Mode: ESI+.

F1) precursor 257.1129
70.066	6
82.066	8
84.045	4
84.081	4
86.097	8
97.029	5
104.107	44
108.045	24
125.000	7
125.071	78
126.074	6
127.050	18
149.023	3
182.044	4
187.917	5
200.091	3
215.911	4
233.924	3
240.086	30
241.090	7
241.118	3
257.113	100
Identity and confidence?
Tentatively 1-(beta-Ribofuranosyl)-1,4-dihydronicotinamide, NC(=O)C1=CN(C2OC(CO)C(O)C2O)C=CC1 (C11H16N2O5, [M+H]+). Elutes at 24 s.
Assigned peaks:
  m/z 70.066 C4H8N+
  m/z 82.066 C5H8N+
  m/z 84.045 C4H6NO+
  m/z 84.081 C5H10N+
  m/z 86.097 C5H12N+
  m/z 97.029 C5H5O2+
  m/z 104.107 C5H14NO+
  m/z 108.045 C6H6NO+
  m/z 125.071 C6H9N2O+
  m/z 127.050 C5H7N2O2+
  m/z 149.023 C8H5O3+
  m/z 182.044 C8H8NO4+ (C3H9NO lost)
  m/z 200.091 C9H14NO4+ (C2H3NO lost)
  m/z 240.086 C11H14NO5+ (NH3 lost)
  m/z 257.113 C11H17N2O5+ (precursor)
Candidates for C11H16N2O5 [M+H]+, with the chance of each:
  1-(beta-Ribofuranosyl)-1,4-dihydronicotinamide, NC(=O)C1=CN(C2OC(CO)C(O)C2O)C=CC1 0.51
  O=C(NC1OC(CO)C(O)C1O)C1=CN=CCC1 0.04
  other 0.45

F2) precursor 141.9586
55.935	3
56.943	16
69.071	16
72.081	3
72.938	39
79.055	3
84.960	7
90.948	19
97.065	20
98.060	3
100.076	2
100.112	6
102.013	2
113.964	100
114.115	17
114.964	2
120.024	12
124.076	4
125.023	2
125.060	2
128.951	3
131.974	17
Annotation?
Likely inorganic or metal-containing ion. Elutes at 24 s.

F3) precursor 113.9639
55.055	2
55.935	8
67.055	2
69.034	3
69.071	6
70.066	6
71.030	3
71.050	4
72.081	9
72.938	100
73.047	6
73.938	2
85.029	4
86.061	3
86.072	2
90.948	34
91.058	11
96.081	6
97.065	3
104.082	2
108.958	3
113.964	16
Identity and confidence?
Likely iron adduct ion: FeC2H4NO+. Elutes at 26 s.

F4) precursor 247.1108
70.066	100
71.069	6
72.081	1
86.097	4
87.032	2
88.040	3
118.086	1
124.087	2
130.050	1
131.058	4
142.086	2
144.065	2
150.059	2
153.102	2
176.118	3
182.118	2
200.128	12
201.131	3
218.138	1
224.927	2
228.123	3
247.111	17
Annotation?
[M+H]+ of C10H18N2O3S; a weak lead is Prolyl-Methionine, CSCCC(NC(=O)C1CCCN1)C(=O)O or something close to it. Elutes at 27 s.
Assigned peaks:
  m/z 70.066 C4H8N+
  m/z 200.128 C10H18NO3+ (HNS lost)
  m/z 247.111 C10H19N2O3S+ (precursor)
Candidates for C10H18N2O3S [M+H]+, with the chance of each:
  Prolyl-Methionine, CSCCC(NC(=O)C1CCCN1)C(=O)O 0.54
  other 0.46

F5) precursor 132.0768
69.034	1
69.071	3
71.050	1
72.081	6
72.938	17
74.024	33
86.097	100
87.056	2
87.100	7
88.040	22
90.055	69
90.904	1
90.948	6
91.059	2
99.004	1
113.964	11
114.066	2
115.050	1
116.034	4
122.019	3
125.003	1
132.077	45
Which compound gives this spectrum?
Composition C4H10N3O2+; not identified further. Elutes at 27 s.

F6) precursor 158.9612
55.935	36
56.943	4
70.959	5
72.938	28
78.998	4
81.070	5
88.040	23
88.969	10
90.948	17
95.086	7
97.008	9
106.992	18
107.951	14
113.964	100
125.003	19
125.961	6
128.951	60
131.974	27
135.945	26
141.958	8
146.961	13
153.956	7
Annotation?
Likely inorganic or metal-containing ion. Elutes at 28 s.

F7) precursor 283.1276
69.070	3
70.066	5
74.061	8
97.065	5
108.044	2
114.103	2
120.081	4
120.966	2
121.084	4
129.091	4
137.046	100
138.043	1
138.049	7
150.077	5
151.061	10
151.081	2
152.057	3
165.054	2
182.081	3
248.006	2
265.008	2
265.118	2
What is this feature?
Best ion formula, uncertain: C13H19N2O5+. This scan alone may not settle the call. Elutes at 29 s.

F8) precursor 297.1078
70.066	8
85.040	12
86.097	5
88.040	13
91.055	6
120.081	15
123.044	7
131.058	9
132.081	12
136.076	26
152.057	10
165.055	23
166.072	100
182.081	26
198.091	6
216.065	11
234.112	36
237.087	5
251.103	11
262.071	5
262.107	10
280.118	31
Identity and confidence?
[M+H]+ of C13H16N2O6; a weak lead is Aspartyltyrosine, NC(CC(=O)O)C(=O)NC(Cc1ccc(O)cc1)C(=O)O or something close to it. Elutes at 30 s.
Assigned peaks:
  m/z 70.066 C4H8N+
  m/z 85.040 C3H5N2O+
  m/z 86.097 C5H12N+
  m/z 88.040 C3H6NO2+
  m/z 91.055 C7H7+
  m/z 120.081 C8H10N+
  m/z 123.044 C7H7O2+
  m/z 132.081 C9H10N+
  m/z 136.076 C8H10NO+
  m/z 165.055 C9H9O3+
  m/z 166.072 C5H12NO5+
  m/z 182.081 C9H12NO3+
  m/z 216.065 C12H10NO3+ (CH7NO3 lost)
  m/z 237.087 C11H13N2O4+ (C2H4O2 lost)
  m/z 251.103 C12H15N2O4+ (CH2O2 lost)
  m/z 262.071 C13H12NO5+ (H2O + NH3 lost)
Candidates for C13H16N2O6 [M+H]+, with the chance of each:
  Aspartyltyrosine, NC(CC(=O)O)C(=O)NC(Cc1ccc(O)cc1)C(=O)O 0.59
  NC(CC(=O)NC(Cc1ccc(O)cc1)C(=O)O)C(=O)O 0.08
  other 0.33

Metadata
Source: Homo sapiens
Instrument: Q Exactive
Study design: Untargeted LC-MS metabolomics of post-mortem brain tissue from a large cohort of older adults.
Material: brain tissue
Data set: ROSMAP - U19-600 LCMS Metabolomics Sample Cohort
